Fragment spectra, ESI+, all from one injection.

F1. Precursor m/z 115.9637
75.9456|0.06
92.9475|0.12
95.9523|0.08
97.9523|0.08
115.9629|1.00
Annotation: Likely inorganic or metal-containing ion. (p = 0.65). Eluted at 584 s.

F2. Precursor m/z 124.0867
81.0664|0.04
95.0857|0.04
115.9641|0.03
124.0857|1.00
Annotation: Likely formula C6H9N3 ([M+H]+, ion C6H10N3+). Eluted at 584 s.

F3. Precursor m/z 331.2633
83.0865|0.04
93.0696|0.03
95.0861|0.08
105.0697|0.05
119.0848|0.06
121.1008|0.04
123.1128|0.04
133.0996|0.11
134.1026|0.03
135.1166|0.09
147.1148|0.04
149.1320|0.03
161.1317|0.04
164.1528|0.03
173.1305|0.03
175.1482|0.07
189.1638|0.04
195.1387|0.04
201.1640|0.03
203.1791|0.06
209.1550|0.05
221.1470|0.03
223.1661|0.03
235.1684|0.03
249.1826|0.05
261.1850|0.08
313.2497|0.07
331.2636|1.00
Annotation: Ion formula C22H35O2+; adduct and structure open. Eluted at 585 s.

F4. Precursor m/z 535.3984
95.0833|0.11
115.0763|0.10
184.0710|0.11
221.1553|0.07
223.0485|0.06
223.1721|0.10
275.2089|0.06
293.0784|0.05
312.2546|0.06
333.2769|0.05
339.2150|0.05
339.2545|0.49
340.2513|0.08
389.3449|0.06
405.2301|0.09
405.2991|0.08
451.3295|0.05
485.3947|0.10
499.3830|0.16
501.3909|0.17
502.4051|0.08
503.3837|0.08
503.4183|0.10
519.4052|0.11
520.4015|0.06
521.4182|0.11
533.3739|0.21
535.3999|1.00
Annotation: Ion formula probably C32H55O6+. A better scan would help confirm this. Eluted at 586 s.

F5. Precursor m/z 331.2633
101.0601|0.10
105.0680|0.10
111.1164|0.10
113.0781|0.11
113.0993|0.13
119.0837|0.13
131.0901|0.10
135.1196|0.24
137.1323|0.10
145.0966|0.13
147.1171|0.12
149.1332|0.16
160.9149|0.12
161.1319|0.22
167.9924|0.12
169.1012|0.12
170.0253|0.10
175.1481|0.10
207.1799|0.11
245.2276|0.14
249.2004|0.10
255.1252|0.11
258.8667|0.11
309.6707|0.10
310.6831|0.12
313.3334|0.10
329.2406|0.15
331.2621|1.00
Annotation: Ion formula probably C22H35O2+. Much of the strong signal is not assigned to this ion. Eluted at 586 s.

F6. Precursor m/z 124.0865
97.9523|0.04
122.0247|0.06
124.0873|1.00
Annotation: Ion formula probably C6H10N3+. A better scan would help confirm this. Eluted at 586 s.

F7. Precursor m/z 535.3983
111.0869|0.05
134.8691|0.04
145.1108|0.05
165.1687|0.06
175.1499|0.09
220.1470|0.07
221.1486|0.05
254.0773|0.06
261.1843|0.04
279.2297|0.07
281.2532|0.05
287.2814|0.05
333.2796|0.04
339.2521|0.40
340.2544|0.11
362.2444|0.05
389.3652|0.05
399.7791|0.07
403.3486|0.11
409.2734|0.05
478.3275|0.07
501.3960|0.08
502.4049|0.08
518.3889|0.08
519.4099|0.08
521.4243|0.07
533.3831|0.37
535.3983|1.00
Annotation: Ion formula probably C32H55O6+. A better scan would help confirm this. Eluted at 586 s.

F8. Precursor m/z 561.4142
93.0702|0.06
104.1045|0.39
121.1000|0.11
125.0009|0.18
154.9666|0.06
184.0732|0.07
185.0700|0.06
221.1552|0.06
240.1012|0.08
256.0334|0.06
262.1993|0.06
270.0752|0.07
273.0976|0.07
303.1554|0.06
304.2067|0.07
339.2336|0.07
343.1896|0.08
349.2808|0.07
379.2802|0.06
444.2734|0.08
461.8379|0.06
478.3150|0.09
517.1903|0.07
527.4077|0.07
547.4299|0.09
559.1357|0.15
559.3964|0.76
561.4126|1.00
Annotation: Ion formula probably C32H58NaO6+. This ion alone may not settle the call. Eluted at 587 s.

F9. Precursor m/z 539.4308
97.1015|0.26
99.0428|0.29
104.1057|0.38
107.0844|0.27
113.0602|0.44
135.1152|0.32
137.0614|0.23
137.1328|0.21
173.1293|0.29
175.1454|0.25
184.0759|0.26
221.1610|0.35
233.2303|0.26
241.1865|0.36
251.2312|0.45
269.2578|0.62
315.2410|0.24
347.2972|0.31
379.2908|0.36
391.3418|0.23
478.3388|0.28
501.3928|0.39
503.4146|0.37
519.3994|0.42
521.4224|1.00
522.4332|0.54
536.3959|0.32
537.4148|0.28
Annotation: Ion formula probably C32H59O6+. A better scan would help confirm this. Much of the strong signal is not assigned to this ion. Eluted at 588 s.

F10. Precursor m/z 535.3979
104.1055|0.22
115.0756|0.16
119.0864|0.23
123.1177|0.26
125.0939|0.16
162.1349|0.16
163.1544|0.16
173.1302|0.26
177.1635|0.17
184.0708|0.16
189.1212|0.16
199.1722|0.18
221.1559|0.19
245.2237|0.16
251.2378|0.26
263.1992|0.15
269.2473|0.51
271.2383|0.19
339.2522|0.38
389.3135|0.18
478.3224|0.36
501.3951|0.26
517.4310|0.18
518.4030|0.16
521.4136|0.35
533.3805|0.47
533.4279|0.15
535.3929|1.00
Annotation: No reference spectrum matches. No confident formula. Low-mass fragments fit 163.1544 C6H19N4O+. Eluted at 589 s.

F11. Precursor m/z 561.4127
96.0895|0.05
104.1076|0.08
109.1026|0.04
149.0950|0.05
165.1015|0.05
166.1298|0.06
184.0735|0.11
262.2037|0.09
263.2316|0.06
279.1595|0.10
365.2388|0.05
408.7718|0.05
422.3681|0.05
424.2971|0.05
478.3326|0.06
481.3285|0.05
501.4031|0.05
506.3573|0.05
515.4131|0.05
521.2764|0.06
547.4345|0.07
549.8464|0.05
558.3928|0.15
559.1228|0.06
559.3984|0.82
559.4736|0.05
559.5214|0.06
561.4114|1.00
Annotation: Ion formula probably C32H58NaO6+. This ion alone may not settle the call. Eluted at 590 s.

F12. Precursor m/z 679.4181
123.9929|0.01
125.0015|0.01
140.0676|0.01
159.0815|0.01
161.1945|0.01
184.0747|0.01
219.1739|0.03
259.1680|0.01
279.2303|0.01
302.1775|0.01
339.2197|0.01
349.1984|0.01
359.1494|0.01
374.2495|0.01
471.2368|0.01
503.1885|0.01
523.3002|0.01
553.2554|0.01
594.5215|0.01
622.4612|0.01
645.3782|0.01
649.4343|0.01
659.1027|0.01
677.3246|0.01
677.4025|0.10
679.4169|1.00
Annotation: Ion formula probably C39H60NaO8+. A better scan would help confirm this. Eluted at 591 s.

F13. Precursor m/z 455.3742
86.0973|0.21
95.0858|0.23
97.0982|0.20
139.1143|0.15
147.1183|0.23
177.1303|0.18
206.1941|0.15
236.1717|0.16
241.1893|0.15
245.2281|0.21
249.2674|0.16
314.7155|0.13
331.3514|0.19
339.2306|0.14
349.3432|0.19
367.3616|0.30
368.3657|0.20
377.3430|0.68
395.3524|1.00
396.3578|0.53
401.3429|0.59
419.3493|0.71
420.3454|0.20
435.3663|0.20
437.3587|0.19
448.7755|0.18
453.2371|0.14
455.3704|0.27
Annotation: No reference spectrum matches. No confident formula. Precursor loses HF to 435.3663, C2H4O2 to 395.3524. Eluted at 591 s.

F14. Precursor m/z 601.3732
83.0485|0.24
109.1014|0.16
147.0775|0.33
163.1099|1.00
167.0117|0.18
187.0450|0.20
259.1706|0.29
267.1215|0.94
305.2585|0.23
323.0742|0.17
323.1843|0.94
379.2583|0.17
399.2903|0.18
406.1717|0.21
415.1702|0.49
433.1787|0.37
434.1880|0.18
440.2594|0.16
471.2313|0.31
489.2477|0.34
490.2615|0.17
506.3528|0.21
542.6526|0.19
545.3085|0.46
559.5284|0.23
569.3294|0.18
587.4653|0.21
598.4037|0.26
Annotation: Ion formula probably C35H53O8+. Much of the strong signal is not assigned to this ion. Eluted at 593 s.

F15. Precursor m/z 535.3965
80.0588|0.04
95.0837|0.07
120.0868|0.03
129.0564|0.04
203.1791|0.06 (C15H23+)
230.8879|0.04
255.1201|0.05 (C11H20NaO5+)
266.0204|0.03
313.2052|0.03
321.8139|0.04
339.2508|0.67 (C20H35O4+)
340.2540|0.10
341.2543|0.05
373.2834|0.04
409.3478|0.04
418.2844|0.04
458.3169|0.04
471.8344|0.04
499.3380|0.04
501.3955|0.07
503.4048|0.07
504.4149|0.04
518.3856|0.06
519.4045|0.10
521.4218|0.16
532.3752|0.04
533.3903|0.12
535.3964|1.00
Annotation: Ion formula probably C30H56NaO6+. A better scan would help confirm this. (p = 0.75). Eluted at 594 s.

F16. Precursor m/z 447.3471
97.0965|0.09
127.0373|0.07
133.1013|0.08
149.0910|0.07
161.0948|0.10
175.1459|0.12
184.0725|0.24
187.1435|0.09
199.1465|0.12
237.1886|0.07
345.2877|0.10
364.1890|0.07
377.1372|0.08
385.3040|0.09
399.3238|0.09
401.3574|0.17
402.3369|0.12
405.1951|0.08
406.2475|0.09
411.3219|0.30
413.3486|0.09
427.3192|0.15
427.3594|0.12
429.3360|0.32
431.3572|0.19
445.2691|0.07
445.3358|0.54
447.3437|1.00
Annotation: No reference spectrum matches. No confident formula. Precursor loses H2O to 429.3360. Low-mass fragments fit 149.0910 C5H13N2O3+. Eluted at 594 s.

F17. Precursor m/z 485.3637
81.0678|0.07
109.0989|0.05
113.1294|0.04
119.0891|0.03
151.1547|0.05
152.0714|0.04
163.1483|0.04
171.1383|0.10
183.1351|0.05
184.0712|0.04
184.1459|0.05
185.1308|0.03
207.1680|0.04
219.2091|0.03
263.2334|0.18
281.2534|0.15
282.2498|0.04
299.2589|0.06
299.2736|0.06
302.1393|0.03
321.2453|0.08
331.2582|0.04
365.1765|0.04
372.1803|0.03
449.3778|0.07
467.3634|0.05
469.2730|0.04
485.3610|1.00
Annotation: Ion formula probably C31H49O4+. A better scan would help confirm this. Eluted at 594 s.

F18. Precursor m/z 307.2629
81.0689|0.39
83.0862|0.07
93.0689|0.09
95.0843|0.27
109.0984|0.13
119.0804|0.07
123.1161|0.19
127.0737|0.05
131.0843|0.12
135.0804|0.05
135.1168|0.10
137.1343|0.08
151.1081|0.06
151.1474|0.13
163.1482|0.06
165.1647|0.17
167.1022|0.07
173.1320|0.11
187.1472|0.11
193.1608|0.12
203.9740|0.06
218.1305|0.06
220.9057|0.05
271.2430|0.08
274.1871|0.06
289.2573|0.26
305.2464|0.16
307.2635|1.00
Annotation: Ion formula C20H35O2+; adduct and structure open. Eluted at 595 s.

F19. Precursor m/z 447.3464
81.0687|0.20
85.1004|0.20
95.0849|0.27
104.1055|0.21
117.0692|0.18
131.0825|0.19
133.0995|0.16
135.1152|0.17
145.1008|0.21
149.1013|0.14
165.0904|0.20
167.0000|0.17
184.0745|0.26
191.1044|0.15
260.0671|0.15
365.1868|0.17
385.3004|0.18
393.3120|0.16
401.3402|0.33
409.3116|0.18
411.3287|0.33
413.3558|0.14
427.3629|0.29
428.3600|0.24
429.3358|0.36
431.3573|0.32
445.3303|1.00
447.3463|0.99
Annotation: Ion formula C28H47O4+; adduct and structure open. Eluted at 595 s.

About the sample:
Organism: Homo sapiens
Instrument: maXis 4G
Preparation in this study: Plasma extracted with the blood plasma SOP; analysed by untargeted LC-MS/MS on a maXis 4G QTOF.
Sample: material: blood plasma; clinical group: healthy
Title: Nobel twin study blood plasma
